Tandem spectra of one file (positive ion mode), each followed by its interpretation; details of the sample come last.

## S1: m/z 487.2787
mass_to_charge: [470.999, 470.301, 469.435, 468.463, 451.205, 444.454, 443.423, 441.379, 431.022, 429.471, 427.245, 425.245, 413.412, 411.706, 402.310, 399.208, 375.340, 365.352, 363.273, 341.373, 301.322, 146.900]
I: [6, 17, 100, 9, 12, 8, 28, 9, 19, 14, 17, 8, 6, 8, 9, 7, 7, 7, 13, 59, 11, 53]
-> Tentative composition C23H45NaO7P+. This scan alone may not settle the call. Eluted at 23.7 min.

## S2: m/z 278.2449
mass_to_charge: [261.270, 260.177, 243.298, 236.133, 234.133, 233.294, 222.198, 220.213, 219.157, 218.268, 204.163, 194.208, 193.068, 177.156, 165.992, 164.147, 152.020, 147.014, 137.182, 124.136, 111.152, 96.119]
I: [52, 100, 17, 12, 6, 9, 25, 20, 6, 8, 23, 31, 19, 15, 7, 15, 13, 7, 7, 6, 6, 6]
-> Tentative composition C16H33NNaO+. This ion alone may not settle the call. Some main peaks are unassigned, so the spectrum may be mixed. Eluted at 23.8 min.

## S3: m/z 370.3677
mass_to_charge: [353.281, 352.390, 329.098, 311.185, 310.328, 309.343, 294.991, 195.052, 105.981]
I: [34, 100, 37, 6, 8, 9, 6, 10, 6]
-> Tentative composition C23H48NO2+. This scan alone may not settle the call. Some main peaks are unassigned, so the spectrum may be mixed. Eluted at 23.9 min.

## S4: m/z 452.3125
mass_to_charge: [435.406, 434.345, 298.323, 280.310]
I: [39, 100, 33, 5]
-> Composition C22H47NO6P+; not identified further. This scan alone may not settle the call. Some main peaks are unassigned, so the spectrum may be mixed. Eluted at 24.0 min.

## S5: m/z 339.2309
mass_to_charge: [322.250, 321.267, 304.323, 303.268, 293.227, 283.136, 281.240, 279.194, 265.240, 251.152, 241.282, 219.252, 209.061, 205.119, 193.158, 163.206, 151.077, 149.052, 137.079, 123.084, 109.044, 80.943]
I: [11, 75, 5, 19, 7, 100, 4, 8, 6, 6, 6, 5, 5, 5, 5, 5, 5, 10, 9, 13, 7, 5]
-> Composition C23H31O2+; not identified further. This scan alone may not settle the call. Some main peaks are unassigned, so the spectrum may be mixed. Eluted at 24.0 min.

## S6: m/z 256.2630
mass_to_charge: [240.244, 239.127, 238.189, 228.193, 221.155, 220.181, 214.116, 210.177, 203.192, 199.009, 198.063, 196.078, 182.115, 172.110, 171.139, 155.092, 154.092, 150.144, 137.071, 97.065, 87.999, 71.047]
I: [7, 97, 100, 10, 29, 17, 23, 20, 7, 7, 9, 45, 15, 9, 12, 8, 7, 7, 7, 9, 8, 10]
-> Tentative composition C16H34NO+. This scan alone may not settle the call. Some main peaks are unassigned, so the spectrum may be mixed. Eluted at 24.1 min.

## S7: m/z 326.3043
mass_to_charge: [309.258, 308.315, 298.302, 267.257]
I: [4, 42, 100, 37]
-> Composition C20H40NO2+; not identified further. Some main peaks are unassigned, so the spectrum may be mixed. Eluted at 24.1 min.

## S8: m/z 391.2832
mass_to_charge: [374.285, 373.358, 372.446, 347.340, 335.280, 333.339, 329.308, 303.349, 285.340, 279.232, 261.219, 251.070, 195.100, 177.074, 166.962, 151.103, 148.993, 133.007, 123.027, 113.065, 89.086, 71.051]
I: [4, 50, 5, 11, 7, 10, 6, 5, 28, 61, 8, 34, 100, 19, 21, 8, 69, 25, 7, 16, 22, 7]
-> Tentative composition C24H39O4+. Some main peaks are unassigned, so the spectrum may be mixed. Eluted at 24.2 min.

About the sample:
Source: Homo sapiens
Instrument: LTQ Orbitrap Velos
Material: Calu-3 2B4 cells
Treatment: MERS-CoV delta16 mutant infection
Method: lipidomics, positive mode
Time: 0 hours
Project: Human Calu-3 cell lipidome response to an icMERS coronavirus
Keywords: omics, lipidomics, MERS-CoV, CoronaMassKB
